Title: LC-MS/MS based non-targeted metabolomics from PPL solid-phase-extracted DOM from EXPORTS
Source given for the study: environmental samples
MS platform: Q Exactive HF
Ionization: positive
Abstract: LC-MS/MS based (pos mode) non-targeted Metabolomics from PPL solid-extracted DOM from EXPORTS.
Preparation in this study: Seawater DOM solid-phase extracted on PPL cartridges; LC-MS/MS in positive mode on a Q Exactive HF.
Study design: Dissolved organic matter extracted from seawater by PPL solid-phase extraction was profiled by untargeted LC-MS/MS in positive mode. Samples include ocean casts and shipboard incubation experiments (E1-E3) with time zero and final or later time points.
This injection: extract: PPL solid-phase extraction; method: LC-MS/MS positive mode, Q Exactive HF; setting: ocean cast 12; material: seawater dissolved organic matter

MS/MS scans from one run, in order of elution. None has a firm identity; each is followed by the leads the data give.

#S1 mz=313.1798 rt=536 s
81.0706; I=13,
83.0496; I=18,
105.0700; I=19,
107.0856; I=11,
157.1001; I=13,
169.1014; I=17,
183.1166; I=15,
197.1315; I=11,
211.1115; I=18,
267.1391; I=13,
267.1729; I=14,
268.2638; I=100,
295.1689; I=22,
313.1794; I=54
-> Composition C20H25O3+; not identified further.

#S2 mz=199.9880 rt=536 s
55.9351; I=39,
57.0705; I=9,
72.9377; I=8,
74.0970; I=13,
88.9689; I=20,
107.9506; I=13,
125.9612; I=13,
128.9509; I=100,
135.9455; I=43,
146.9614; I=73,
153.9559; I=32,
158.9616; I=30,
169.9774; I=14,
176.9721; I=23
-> Reads as inorganic or metal-containing ion. Estimated probability 0.80.

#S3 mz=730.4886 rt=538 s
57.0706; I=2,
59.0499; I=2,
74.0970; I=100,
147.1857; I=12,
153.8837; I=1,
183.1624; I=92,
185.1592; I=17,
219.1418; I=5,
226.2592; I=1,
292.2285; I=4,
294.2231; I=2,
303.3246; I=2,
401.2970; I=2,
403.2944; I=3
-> Low-mass fragments fit 74.0970 C4H12N+. Candidate ion formulas, none certain: C42H68NO9+ (score 0.51, explains 58%). The first would be C42H67NO9 as [M+H]+.

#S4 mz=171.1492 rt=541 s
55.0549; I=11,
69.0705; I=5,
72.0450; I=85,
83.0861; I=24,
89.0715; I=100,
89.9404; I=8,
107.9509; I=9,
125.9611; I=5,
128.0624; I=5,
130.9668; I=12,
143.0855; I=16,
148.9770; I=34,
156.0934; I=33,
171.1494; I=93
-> Tentatively 3-Cyclohexyl-1,1-dimethylurea, CN(C)C(=O)NC1CCCCC1 (C9H18N2O, [M+H]+). Estimated probability 0.55.
Structure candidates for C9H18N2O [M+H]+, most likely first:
- 3-Cyclohexyl-1,1-dimethylurea, CN(C)C(=O)NC1CCCCC1 0.55
- none of these 0.45
Peaks:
- 55.0549 C4H7+
- 69.0705 C5H9+
- 72.0450 C3H6NO+ (C6H13N lost)
- 83.0861 C6H11+ (C3H8N2O lost)
- 89.0715 C3H9N2O+ (C6H10 lost)
- 171.1494 C9H19N2O+ precursor

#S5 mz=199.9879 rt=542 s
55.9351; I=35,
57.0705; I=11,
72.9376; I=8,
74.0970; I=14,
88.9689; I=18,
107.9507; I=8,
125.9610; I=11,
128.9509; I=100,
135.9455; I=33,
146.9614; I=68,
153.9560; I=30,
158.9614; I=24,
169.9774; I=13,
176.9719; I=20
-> Reads as inorganic or metal-containing ion. Estimated probability 0.80.

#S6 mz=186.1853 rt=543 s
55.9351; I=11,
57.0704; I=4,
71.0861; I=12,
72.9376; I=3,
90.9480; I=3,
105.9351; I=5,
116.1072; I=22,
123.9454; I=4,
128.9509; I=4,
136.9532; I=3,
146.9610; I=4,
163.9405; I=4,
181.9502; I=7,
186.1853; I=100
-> C11H24NO+; most likely C11H23NO as [M+H]+. No structure assigned.

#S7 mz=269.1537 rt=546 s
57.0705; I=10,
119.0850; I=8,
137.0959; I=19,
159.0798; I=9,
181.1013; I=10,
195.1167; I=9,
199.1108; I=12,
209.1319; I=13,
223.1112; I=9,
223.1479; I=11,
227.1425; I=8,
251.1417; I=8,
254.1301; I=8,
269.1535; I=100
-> Best ion formula, uncertain: C18H21O2+. Estimated probability 0.84.
Structure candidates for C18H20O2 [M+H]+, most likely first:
- Trendione, CC12C=CC3=C4CCC(=O)C=C4CCC3C1CCC2=O 0.38
- none of these 0.62
Peaks:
- 57.0705 C4H9+
- 119.0850 C9H11+
- 137.0959 C9H13O+
- 181.1013 C14H13+ (C4H8O2 lost)
- 195.1167 C15H15+ (C3H6O2 lost)
- 223.1479 C17H19+ (CH2O2 lost)
- 254.1301 C17H18O2+•
- 269.1535 C18H21O2+ precursor

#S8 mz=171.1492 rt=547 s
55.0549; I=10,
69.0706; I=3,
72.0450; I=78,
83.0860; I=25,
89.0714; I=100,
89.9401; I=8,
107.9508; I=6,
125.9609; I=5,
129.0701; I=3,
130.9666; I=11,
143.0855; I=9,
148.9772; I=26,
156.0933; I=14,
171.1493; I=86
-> Tentatively 3-Cyclohexyl-1,1-dimethylurea, CN(C)C(=O)NC1CCCCC1 (C9H18N2O, [M+H]+). Estimated probability 0.55.
Structure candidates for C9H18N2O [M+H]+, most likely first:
- 3-Cyclohexyl-1,1-dimethylurea, CN(C)C(=O)NC1CCCCC1 0.55
- none of these 0.45
Peaks:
- 55.0549 C4H7+
- 72.0450 C3H6NO+ (C6H13N lost)
- 83.0860 C6H11+ (C3H8N2O lost)
- 89.0714 C3H9N2O+ (C6H10 lost)
- 171.1493 C9H19N2O+ precursor

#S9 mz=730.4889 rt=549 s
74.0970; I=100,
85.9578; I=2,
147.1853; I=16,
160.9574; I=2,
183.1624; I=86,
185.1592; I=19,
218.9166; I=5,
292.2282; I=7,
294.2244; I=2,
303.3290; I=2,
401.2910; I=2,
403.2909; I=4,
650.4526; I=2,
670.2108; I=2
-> Low-mass fragments fit 74.0970 C4H12N+. Candidate ion formulas, none certain: C42H68NO9+ (score 0.44, explains 50%).

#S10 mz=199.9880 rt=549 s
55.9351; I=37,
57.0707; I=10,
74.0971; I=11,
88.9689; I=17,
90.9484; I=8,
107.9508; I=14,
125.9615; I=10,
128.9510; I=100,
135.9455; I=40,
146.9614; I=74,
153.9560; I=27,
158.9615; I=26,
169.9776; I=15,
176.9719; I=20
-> Reads as inorganic or metal-containing ion. Estimated probability 0.80.

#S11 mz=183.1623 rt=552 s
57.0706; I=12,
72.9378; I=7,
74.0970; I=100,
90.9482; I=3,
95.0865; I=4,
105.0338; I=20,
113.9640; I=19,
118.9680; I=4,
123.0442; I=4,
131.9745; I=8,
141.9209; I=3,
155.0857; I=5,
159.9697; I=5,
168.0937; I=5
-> Low-mass fragments fit 74.0970 C4H12N+.

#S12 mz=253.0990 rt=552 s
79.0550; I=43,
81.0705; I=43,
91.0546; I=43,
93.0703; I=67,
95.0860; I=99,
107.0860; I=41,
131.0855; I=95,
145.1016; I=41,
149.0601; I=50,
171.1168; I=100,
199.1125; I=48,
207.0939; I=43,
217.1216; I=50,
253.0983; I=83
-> C14H18ClO2+; most likely C14H17ClO2 as [M+H]+. No structure assigned. Estimated probability 0.81.
Peaks:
- 79.0550 C6H7+
- 81.0705 C6H9+
- 91.0546 C7H7+
- 93.0703 C7H9+
- 95.0860 C7H11+
- 107.0860 C8H11+
- 131.0855 C10H11+
- 145.1016 C11H13+
- 149.0601 C9H9O2+
- 171.1168 C13H15+ (CH3ClO2 lost)
- 199.1125 C14H15O+ (H3ClO lost)
- 207.0939 C13H16Cl+ (CH2O2 lost)
- 253.0983 C14H18ClO2+ precursor

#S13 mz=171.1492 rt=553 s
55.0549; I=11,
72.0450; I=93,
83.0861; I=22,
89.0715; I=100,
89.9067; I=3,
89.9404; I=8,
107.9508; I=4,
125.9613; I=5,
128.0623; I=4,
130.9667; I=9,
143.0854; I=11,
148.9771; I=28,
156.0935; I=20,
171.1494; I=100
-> Tentatively 3-Cyclohexyl-1,1-dimethylurea, CN(C)C(=O)NC1CCCCC1 (C9H18N2O, [M+H]+). Estimated probability 0.55.
Structure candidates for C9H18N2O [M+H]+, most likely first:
- 3-Cyclohexyl-1,1-dimethylurea, CN(C)C(=O)NC1CCCCC1 0.55
- none of these 0.45
Peaks:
- 55.0549 C4H7+
- 72.0450 C3H6NO+ (C6H13N lost)
- 83.0861 C6H11+ (C3H8N2O lost)
- 89.0715 C3H9N2O+ (C6H10 lost)
- 171.1494 C9H19N2O+ precursor

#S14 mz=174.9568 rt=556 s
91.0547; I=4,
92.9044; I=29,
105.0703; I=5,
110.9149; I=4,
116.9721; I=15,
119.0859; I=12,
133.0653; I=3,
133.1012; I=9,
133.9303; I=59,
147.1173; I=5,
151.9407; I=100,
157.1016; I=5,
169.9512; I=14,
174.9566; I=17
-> Reads as inorganic or metal-containing ion. Estimated probability 0.80.

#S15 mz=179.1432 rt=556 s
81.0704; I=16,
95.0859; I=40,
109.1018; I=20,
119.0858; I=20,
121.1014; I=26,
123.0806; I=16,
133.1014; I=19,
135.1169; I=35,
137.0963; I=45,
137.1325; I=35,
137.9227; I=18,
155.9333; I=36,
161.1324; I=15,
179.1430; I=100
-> C12H19O+; most likely C12H18O as [M+H]+. No structure assigned. Estimated probability 0.74.
Peaks:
- 81.0704 C6H9+ (C6H10O lost)
- 95.0859 C7H11+ (C5H8O lost)
- 109.1018 C8H13+ (C4H6O lost)
- 119.0858 C9H11+ (C3H8O lost)
- 121.1014 C9H13+ (C3H6O lost)
- 123.0806 C8H11O+ (C4H8 lost)
- 133.1014 C10H13+ (C2H6O lost)
- 135.1169 C10H15+ (C2H4O lost)
- 137.0963 C9H13O+ (C3H6 lost)
- 137.1325 C10H17+ (C2H2O lost)
- 161.1324 C12H17+ (H2O lost)
- 179.1430 C12H19O+ precursor

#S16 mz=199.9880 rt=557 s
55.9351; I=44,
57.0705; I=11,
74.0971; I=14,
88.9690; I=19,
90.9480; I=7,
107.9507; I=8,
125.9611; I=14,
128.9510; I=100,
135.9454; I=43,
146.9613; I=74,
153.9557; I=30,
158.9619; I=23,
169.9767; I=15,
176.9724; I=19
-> Reads as inorganic or metal-containing ion. Estimated probability 0.80.

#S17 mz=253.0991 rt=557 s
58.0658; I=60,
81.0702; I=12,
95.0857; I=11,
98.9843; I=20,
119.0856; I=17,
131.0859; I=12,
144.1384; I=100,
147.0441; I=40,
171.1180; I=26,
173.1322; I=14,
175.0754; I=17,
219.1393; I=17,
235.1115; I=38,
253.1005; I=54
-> Composition C14H18ClO2+; not identified further. A better scan would help confirm this.

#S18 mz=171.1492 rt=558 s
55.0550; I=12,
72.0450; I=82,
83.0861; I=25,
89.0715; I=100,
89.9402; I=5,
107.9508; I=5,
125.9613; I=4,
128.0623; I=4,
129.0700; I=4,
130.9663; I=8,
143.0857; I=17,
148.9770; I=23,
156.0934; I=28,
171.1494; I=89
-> Tentatively 3-Cyclohexyl-1,1-dimethylurea, CN(C)C(=O)NC1CCCCC1 (C9H18N2O, [M+H]+). Estimated probability 0.55.
Structure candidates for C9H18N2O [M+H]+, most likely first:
- 3-Cyclohexyl-1,1-dimethylurea, CN(C)C(=O)NC1CCCCC1 0.55
- none of these 0.45
Peaks:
- 55.0550 C4H7+
- 72.0450 C3H6NO+ (C6H13N lost)
- 83.0861 C6H11+ (C3H8N2O lost)
- 89.0715 C3H9N2O+ (C6H10 lost)
- 171.1494 C9H19N2O+ precursor

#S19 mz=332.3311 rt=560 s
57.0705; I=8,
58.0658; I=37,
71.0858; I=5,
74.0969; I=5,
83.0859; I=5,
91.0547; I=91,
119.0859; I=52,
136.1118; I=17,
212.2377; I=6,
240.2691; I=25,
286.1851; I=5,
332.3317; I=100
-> Best ion formula, uncertain: C23H42N+. Estimated probability 0.79.
Structure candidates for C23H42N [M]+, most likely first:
- dodecyl-[(4-ethylphenyl)methyl]-dimethylazanium, CCCCCCCCCCCC[N+](C)(C)Cc1ccc(CC)cc1 0.27
- Benzyl-dimethyl-tetradecylammonium, CCCCCCCCCCCCCC[N+](C)(C)Cc1ccccc1 0.08
- dodecyl-dimethyl-(1-phenylpropan-2-yl)azanium, CCCCCCCCCCCC[N+](C)(C)C(C)Cc1ccccc1 0.06
- none of these 0.59
Peaks:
- 57.0705 C4H9+
- 58.0658 C3H8N+
- 71.0858 C5H11+
- 74.0969 C4H12N+
- 83.0859 C6H11+
- 91.0547 C7H7+
- 119.0859 C9H11+
- 136.1118 C9H14N+
- 212.2377 C14H30N+
- 240.2691 C16H34N+ (C7H8 lost)
- 332.3317 C23H42N+ precursor

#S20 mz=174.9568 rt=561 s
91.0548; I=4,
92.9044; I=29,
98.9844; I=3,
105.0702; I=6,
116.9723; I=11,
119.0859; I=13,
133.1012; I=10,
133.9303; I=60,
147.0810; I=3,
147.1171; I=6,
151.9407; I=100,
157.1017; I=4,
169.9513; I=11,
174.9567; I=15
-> Reads as inorganic or metal-containing ion. Estimated probability 0.80.

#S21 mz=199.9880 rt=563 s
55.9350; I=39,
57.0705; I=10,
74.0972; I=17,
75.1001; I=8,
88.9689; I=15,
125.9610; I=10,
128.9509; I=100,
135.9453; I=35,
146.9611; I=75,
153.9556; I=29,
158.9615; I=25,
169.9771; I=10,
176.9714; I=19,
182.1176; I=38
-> Reads as inorganic or metal-containing ion. Estimated probability 0.80.

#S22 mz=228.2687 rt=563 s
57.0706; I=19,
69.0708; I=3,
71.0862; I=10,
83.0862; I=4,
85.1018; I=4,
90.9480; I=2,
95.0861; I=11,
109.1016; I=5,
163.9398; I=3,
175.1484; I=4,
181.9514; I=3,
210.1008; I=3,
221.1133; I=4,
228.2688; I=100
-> Composition C15H34N+; not identified further.

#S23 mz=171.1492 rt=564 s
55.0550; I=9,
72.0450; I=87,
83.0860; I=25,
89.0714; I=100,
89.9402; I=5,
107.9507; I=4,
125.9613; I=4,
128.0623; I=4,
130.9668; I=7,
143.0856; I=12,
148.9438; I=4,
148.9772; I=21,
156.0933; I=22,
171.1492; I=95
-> Tentatively 3-Cyclohexyl-1,1-dimethylurea, CN(C)C(=O)NC1CCCCC1 (C9H18N2O, [M+H]+). Estimated probability 0.55.
Structure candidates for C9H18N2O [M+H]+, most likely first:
- 3-Cyclohexyl-1,1-dimethylurea, CN(C)C(=O)NC1CCCCC1 0.55
- none of these 0.45
Peaks:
- 55.0550 C4H7+
- 72.0450 C3H6NO+ (C6H13N lost)
- 83.0860 C6H11+ (C3H8N2O lost)
- 89.0714 C3H9N2O+ (C6H10 lost)
- 171.1492 C9H19N2O+ precursor

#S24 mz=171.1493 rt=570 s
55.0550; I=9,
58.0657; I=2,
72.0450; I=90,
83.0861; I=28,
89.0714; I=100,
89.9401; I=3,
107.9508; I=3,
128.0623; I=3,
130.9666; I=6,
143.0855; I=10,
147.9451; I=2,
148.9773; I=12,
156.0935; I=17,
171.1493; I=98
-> Tentatively 3-Cyclohexyl-1,1-dimethylurea, CN(C)C(=O)NC1CCCCC1 (C9H18N2O, [M+H]+). Estimated probability 0.55.
Structure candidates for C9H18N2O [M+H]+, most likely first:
- 3-Cyclohexyl-1,1-dimethylurea, CN(C)C(=O)NC1CCCCC1 0.55
- none of these 0.45
Peaks:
- 55.0550 C4H7+
- 72.0450 C3H6NO+ (C6H13N lost)
- 83.0861 C6H11+ (C3H8N2O lost)
- 89.0714 C3H9N2O+ (C6H10 lost)
- 171.1493 C9H19N2O+ precursor

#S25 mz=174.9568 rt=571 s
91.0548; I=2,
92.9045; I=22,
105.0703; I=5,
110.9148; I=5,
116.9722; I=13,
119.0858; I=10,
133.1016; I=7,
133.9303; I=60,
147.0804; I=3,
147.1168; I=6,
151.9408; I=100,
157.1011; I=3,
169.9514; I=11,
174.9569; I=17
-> Reads as inorganic or metal-containing ion. Estimated probability 0.80.

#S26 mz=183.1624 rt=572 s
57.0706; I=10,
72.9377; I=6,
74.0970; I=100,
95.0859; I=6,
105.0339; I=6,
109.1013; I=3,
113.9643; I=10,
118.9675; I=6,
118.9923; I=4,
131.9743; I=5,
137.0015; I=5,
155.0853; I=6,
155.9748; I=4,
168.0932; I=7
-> Low-mass fragments fit 74.0970 C4H12N+.

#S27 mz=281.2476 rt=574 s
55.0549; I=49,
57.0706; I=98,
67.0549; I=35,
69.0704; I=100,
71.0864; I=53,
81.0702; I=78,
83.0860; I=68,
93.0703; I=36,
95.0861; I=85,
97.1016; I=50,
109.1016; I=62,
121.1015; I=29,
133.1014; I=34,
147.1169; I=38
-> Composition C18H33O2+; not identified further. A better scan would help confirm this. Estimated probability 0.98.
Structure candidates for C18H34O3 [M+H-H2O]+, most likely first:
- 10-Oxooctadecanoic acid, CCCCCCCCC(=O)CCCCCCCCC(=O)O 0.30
- FA 18:1+1O, CCCCCCCCC1OC1CCCCCCCC(=O)O 0.03
- none of these 0.67
Peaks:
- 55.0549 C4H7+
- 57.0706 C4H9+
- 67.0549 C5H7+
- 69.0704 C5H9+
- 71.0864 C5H11+
- 81.0702 C6H9+
- 83.0860 C6H11+
- 93.0703 C7H9+
- 95.0861 C7H11+
- 97.1016 C7H13+
- 109.1016 C8H13+
- 121.1015 C9H13+
- 133.1014 C10H13+
- 147.1169 C11H15+

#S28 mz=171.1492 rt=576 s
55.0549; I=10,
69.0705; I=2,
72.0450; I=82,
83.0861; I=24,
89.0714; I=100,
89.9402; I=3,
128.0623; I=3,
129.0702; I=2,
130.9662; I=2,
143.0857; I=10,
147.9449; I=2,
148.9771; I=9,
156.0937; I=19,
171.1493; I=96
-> Tentatively 3-Cyclohexyl-1,1-dimethylurea, CN(C)C(=O)NC1CCCCC1 (C9H18N2O, [M+H]+). Estimated probability 0.55.
Structure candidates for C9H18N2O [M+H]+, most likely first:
- 3-Cyclohexyl-1,1-dimethylurea, CN(C)C(=O)NC1CCCCC1 0.55
- none of these 0.45
Peaks:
- 55.0549 C4H7+
- 72.0450 C3H6NO+ (C6H13N lost)
- 83.0861 C6H11+ (C3H8N2O lost)
- 89.0714 C3H9N2O+ (C6H10 lost)
- 171.1493 C9H19N2O+ precursor

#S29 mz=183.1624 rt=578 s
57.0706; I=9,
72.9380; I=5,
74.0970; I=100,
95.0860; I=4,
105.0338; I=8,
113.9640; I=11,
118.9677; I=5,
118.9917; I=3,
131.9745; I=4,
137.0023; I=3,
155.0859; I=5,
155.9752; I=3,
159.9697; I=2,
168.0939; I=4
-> Low-mass fragments fit 74.0970 C4H12N+.
